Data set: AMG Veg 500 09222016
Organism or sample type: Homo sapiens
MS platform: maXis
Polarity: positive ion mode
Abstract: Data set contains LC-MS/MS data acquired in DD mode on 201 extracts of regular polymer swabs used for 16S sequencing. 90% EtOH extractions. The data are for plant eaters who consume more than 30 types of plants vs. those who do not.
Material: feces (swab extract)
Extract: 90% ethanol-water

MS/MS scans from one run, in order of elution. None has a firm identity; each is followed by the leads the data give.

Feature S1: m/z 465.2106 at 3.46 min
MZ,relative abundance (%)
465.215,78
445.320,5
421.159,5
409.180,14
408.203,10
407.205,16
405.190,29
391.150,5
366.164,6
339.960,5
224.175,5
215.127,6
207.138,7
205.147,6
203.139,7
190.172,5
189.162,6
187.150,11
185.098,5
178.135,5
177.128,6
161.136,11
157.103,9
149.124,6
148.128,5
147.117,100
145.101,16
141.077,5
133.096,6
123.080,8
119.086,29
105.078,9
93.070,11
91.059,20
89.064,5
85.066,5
Ion C22H34NaO9+, likely [M+Na]+ of C22H34O9; structure open. This scan alone may not settle the call.
Assigned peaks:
- 85.066: C5H9O+
- 93.070: C7H9+
- 119.086: C9H11+
- 123.080: C6H12NaO+
- 147.117: C11H15+
- 157.103: C12H13+
- 177.128: C12H17O+
- 185.098: C13H13O+
- 187.150: C14H19+
- 207.138: C11H20NaO2+
- 215.127: C9H20NaO4+
- 405.190: C20H30NaO7+ (C2H4O2 lost)
- 407.205: C20H32NaO7+ (C2H2O2 lost)
- 465.215: C22H34NaO9+ precursor

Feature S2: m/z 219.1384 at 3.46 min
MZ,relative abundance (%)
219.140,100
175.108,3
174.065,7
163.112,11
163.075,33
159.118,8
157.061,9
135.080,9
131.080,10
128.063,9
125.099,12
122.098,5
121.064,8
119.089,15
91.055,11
Best ion formula, uncertain: C14H19O2+. Another ion of the same compound would help confirm this.

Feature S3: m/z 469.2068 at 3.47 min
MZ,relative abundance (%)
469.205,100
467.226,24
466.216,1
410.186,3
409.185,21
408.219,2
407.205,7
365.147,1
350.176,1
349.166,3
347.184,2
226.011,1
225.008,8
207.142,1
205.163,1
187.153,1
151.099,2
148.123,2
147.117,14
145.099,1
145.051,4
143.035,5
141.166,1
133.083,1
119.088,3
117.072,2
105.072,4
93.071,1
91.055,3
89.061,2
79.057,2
Small ions: 147.117 C11H15+, 141.166 C10H21+, 91.055 C7H7+, 89.061 C4H9O2+.

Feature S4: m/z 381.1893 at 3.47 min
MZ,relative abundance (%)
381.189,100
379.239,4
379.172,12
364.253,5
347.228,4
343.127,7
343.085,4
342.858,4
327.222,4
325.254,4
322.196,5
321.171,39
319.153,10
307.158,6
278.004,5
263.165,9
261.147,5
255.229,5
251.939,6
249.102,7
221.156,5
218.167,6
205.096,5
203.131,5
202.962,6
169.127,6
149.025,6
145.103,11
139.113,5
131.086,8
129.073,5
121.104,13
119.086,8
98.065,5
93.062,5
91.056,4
Best ion formula, uncertain: C18H30NaO7+. This scan alone may not settle the call.

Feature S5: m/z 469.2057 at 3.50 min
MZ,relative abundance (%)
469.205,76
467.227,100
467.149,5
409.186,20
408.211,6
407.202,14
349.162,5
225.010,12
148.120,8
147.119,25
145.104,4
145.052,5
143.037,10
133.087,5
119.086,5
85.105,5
Neutral losses: C2H4O2 to 409.186. Small ions: 147.119 C11H15+.

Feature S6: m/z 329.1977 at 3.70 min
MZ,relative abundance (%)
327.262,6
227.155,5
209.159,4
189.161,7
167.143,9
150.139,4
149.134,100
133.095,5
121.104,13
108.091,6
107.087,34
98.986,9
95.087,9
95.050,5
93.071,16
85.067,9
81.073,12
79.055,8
Ion C17H29O6+, likely [M+H]+ of C17H28O6; structure open. This scan alone may not settle the call.
Assigned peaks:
- 79.055: C6H7+
- 93.071: C7H9+
- 95.050: C6H7O+
- 95.087: C7H11+
- 107.087: C8H11+
- 149.134: C11H17+ (C6H12O6 lost)

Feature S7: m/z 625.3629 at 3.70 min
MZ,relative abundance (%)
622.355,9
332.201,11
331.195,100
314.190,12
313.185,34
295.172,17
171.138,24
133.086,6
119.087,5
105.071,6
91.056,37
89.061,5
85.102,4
Best ion formula, uncertain: C34H57O6S2+.
Assigned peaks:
- 85.102: C6H13+
- 91.056: C7H7+
- 105.071: C8H9+
- 119.087: C9H11+
- 171.138: C10H19O2+
- 295.172: C20H23O2+
- 313.185: C17H29O3S+
- 331.195: C17H31O4S+
Chance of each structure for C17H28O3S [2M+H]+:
- 4-undecylbenzenesulfonic acid, CCCCCCCCCCCc1ccc(S(=O)(=O)O)cc1: 0.30
- not listed: 0.70

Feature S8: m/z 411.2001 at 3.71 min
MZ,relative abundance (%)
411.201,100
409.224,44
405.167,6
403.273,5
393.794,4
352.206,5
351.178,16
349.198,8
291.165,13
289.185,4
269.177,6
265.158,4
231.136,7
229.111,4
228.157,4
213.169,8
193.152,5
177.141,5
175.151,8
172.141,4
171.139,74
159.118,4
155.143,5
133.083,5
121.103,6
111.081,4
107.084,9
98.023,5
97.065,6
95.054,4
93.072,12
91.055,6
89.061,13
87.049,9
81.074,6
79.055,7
Composition C19H32NaO8+; not identified further. This scan alone may not settle the call.

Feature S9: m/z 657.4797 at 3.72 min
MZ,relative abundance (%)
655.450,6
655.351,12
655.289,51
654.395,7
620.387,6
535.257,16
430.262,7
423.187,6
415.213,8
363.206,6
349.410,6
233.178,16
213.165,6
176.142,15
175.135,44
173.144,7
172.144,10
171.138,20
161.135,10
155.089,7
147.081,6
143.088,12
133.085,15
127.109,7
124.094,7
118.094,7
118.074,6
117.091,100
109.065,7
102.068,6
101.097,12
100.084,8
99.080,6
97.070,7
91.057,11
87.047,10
Best ion formula, uncertain: C33H69O12+.

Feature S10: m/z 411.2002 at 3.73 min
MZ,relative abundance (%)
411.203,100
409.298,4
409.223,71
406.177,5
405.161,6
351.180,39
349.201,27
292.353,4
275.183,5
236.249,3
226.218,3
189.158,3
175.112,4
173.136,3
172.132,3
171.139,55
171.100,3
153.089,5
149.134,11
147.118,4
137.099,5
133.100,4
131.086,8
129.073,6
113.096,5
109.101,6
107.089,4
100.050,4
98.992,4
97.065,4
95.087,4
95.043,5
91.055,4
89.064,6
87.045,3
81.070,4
Ion C19H32NaO8+, likely [M+Na]+ of C19H32O8; structure open. Class: Carboxylic acids and derivatives. This scan alone may not settle the call.
Assigned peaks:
- 81.070: C6H9+
- 87.045: C4H7O2+
- 91.055: C7H7+
- 95.087: C7H11+
- 97.065: C6H9O+
- 109.101: C8H13+
- 131.086: C10H11+
- 147.118: C11H15+
- 149.134: C11H17+
- 171.100: C7H16NaO3+
- 171.139: C10H19O2+
- 175.112: C12H15O+
- 349.201: C18H30NaO5+ (CH2O3 lost)
- 351.180: C17H28NaO6+ (C2H4O2 lost)
- 411.203: C19H32NaO8+ precursor

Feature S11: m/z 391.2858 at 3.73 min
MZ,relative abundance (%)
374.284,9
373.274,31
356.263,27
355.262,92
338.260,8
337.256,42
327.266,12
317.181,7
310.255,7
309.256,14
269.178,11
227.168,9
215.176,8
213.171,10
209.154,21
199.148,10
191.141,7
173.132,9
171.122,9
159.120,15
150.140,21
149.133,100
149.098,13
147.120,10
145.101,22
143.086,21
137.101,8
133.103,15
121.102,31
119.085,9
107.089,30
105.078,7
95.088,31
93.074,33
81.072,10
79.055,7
Composition C24H39O4+; not identified further. This scan alone may not settle the call.

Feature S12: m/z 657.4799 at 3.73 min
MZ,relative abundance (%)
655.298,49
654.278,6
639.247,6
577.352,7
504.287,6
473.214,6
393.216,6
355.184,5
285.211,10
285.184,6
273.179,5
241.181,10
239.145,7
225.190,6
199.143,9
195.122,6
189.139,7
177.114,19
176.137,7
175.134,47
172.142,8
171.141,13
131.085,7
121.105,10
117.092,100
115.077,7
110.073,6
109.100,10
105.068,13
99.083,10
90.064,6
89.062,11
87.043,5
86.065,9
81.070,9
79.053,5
[M+H]+ of C33H68O12, probably PPG (11), CC(O)COC(C)COC(C)COC(C)COC(C)COC(C)COC(C)COC(C)COC(C)COC(C)COC(C)CO. Class: Organooxygen compounds.
Assigned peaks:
- 81.070: C6H9+
- 117.092: C6H13O2+
- 175.134: C9H19O3+
- 177.114: C8H17O4+
- 239.145: C17H19O+
- 241.181: C14H25O3+
Chance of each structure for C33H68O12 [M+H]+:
- PPG (11), CC(O)COC(C)COC(C)COC(C)COC(C)COC(C)COC(C)COC(C)COC(C)COC(C)COC(C)CO: 0.83
- not listed: 0.17

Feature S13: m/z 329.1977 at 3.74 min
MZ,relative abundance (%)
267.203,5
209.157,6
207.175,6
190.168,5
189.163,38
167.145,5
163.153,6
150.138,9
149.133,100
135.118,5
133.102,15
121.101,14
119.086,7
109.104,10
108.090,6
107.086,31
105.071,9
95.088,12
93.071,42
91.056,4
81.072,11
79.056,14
Ion C17H29O6+, likely [M+H]+ of C17H28O6; structure open.
Assigned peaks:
- 91.056: C7H7+
- 93.071: C7H9+
- 105.071: C8H9+
- 107.086: C8H11+
- 119.086: C9H11+
- 121.101: C9H13+
- 133.102: C10H13+ (C7H16O6 lost)
- 135.118: C10H15+ (C7H14O6 lost)
- 149.133: C11H17+ (C6H12O6 lost)
- 167.145: C11H19O+ (C6H10O5 lost)
- 207.175: C14H23O+ (C3H6O5 lost)

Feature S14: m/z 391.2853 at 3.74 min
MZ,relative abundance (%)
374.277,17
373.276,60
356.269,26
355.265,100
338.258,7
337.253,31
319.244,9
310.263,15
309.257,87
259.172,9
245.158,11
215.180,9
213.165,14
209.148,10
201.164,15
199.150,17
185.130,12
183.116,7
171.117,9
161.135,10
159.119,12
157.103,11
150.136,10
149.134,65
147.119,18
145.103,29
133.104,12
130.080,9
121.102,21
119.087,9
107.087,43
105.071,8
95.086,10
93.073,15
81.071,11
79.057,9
Composition C24H39O4+; not identified further. This scan alone may not settle the call.
Assigned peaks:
- 81.071: C6H9+
- 95.086: C7H11+
- 105.071: C8H9+
- 119.087: C9H11+
- 121.102: C9H13+
- 145.103: C11H13+
- 149.134: C11H17+
- 157.103: C12H13+
- 159.119: C12H15+
- 161.135: C12H17+
- 199.150: C15H19+ (C9H20O4 lost)
- 201.164: C15H21+ (C9H18O4 lost)
- 213.165: C16H21+ (C8H18O4 lost)
- 215.180: C16H23+ (C8H16O4 lost)
- 259.172: C17H23O2+ (C7H16O2 lost)
- 319.244: C24H31+ (H8O4 lost)
- 355.265: C24H35O2+ (2 H2O lost)
- 373.276: C24H37O3+ (H2O lost)
Chance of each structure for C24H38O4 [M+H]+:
- Apocholic acid, CC(CCC(=O)O)C1CCC2=C3CCC4CC(O)CCC4(C)C3CC(O)C21C: 0.25
- 3beta-Hydroxy-11-oxo-5beta-cholan-24-oic Acid, CC(CCC(=O)O)C1CCC2C3CCC4CC(O)CCC4(C)C3C(=O)CC12C: 0.05
- CC(CCC(=O)O)C1CCC2C3CCC4CCCCC4(C)C3C(=O)C(O)C12C: 0.04
- CC(CC(O)C(=O)O)C1CCC2C3CCC4CCCCC4(C)C3CC(=O)C12C: 0.03
- 7beta-Hydroxy-12-oxo-5beta-cholan-24-oic Acid, CC(CCC(=O)O)C1CCC2C3C(O)CC4CCCCC4(C)C3CC(=O)C12C: 0.03
- not listed: 0.60

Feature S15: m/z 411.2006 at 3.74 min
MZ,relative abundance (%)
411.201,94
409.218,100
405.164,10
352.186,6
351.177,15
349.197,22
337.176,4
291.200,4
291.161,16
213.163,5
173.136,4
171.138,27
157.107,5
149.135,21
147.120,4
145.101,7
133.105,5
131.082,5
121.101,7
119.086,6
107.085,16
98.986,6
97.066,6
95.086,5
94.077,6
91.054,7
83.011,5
Ion C19H32NaO8+, likely [M+Na]+ of C19H32O8; structure open.

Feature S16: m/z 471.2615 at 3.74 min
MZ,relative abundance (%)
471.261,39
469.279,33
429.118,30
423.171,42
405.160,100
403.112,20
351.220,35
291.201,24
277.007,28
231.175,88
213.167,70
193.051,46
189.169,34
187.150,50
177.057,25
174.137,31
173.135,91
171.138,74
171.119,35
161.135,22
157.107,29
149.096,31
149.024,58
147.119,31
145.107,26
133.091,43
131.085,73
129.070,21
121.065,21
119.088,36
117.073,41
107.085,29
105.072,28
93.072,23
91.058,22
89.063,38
Neutral losses: C6H12O6 to 291.201. Small ions: 147.119 C11H15+.
